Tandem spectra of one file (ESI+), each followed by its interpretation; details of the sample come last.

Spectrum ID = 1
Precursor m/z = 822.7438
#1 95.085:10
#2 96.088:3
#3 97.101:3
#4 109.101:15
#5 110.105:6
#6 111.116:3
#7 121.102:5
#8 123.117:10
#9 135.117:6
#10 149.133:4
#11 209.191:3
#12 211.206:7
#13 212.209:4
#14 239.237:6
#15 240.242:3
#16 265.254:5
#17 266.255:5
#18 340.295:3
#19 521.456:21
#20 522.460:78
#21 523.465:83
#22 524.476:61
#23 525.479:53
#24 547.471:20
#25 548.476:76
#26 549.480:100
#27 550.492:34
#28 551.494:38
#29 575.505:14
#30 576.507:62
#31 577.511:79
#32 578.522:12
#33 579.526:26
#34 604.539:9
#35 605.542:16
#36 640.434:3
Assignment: Composition C51H98NO6+; not identified further. What was isolated is the M+2 isotope of that ion. Retention time: 1628 s.

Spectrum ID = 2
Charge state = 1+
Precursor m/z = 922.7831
#1 285.216:2
#2 287.274:4
#3 313.238:3
#4 337.361:3
#5 339.279:7
#6 549.568:3
#7 575.498:16
#8 599.491:10 <C38H65NO4+•>
#9 601.523:95 <C42H67NO+•>
#10 603.511:46
#11 623.468:34 <C40H63O5+>
#12 625.506:24 <C40H67NO4+•>
#13 627.604:4
#14 649.508:11 <C42H67NO4+•>
#15 887.749:8 <C59H99O5+ (loss of H2O + NH3)>
#16 905.722:100
Assignment: Composition C59H104NO6+; not identified further. Likely class: Glycerolipids. Retention time: 1630 s.

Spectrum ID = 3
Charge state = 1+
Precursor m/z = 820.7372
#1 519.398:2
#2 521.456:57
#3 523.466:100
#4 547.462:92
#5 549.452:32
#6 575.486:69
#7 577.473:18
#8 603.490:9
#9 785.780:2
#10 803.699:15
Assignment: Composition C51H98NO6+; not identified further. Retention time: 1632 s.

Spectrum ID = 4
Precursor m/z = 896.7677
#1 267.162:4
#2 269.284:2
#3 285.177:5
#4 287.259:4 <C17H35O3+>
#5 313.259:9
#6 339.259:4
#7 549.473:42 <C34H63NO4+•>
#8 573.464:5
#9 575.454:78 <C35H61NO5+•>
#10 577.471:92 <C35H63NO5+•>
#11 578.076:2
#12 597.455:21
#13 599.490:16 <C38H65NO4+•>
#14 601.452:6
#15 603.563:3
#16 623.460:35
#17 625.507:7
#18 861.725:8
#19 879.713:100
Assignment: Tentative composition C57H102NO6+. Likely class: Glycerolipids. Retention time: 1632 s.

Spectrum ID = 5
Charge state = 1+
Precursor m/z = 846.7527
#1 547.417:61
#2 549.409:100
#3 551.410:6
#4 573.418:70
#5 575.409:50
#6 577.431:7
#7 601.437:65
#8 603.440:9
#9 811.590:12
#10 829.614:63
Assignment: Tentative composition C53H100NO6+. Much of the strong signal is not assigned to this ion. Retention time: 1634 s.

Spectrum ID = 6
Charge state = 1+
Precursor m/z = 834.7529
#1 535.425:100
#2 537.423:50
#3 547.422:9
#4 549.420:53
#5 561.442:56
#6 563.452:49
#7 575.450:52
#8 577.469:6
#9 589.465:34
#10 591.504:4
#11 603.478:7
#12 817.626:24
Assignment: Tentative composition C52H100NO6+. Much of the strong signal is not assigned to this ion. Retention time: 1640 s.

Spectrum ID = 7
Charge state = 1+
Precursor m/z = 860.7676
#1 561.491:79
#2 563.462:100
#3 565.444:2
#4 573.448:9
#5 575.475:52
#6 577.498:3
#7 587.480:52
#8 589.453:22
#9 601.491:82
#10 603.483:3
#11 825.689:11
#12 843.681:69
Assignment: Tentative composition C54H102NO6+. A better scan would help confirm this. Much of the strong signal is not assigned to this ion. Retention time: 1643 s.

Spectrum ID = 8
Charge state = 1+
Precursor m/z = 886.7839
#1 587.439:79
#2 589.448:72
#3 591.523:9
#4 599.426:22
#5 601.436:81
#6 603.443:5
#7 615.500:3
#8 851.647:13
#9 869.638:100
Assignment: Tentative composition C56H104NO6+. Much of the strong signal is not assigned to this ion. Retention time: 1645 s.

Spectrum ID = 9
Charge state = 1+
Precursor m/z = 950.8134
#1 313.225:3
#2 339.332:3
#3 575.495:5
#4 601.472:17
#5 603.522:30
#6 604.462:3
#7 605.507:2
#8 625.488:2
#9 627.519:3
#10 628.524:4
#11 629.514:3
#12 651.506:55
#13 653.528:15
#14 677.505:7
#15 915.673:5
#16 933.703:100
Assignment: Tentative composition C61H108NO6+. Much of the strong signal is not assigned to this ion. Retention time: 1648 s.

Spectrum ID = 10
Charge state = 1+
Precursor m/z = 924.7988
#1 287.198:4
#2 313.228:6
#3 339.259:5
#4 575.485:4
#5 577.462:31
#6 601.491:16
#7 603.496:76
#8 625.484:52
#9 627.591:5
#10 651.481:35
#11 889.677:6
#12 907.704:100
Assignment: Tentative composition C59H106NO6+. Much of the strong signal is not assigned to this ion. Retention time: 1649 s.

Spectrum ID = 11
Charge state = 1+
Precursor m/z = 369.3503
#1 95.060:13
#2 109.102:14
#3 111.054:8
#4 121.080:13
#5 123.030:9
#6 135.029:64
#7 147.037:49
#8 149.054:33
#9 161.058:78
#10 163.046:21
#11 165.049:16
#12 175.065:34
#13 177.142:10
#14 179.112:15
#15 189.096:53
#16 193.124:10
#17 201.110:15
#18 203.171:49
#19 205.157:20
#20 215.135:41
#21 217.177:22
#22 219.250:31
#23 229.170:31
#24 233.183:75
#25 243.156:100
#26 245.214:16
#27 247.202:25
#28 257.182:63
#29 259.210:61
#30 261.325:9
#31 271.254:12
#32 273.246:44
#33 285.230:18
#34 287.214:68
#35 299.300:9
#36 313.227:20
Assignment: Composition C27H45+; not identified further. A better scan would help confirm this. Much of the strong signal is not assigned to this ion. Retention time: 1651 s.

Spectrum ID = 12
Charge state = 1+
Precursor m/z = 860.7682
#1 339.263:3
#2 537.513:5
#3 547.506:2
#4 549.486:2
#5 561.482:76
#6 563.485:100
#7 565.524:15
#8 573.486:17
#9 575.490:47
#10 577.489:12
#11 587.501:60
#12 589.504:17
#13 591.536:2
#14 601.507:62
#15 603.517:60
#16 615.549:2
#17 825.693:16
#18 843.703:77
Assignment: Composition C54H102NO6+; not identified further. Retention time: 1652 s.

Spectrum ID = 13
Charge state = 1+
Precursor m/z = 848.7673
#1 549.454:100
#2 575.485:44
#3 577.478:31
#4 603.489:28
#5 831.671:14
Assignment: Tentative composition C53H102NO6+. Retention time: 1653 s.

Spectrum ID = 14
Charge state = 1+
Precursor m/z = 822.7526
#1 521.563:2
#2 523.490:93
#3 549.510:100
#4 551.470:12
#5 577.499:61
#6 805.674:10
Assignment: Tentative composition C51H100NO6+. Retention time: 1654 s.

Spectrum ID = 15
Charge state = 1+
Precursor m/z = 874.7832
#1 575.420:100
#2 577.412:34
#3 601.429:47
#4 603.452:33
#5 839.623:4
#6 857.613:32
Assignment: Tentative composition C55H104NO6+. A better scan would help confirm this. Much of the strong signal is not assigned to this ion. Retention time: 1655 s.

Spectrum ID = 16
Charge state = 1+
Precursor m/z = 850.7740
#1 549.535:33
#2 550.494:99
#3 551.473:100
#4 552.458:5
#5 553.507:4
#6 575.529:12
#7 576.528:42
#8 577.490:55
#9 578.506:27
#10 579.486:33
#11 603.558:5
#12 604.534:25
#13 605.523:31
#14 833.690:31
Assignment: Tentative composition C53H102NO6+. What was isolated is the M+2 isotope of that ion. Retention time: 1656 s.

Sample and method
Organism: Homo sapiens
Instrument: LTQ Velos ETD
Study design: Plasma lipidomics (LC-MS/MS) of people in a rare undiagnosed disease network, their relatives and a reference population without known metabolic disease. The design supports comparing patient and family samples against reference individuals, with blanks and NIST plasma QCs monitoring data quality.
Material: blood plasma
Method: LC-MS/MS lipidomics positive mode
Clinical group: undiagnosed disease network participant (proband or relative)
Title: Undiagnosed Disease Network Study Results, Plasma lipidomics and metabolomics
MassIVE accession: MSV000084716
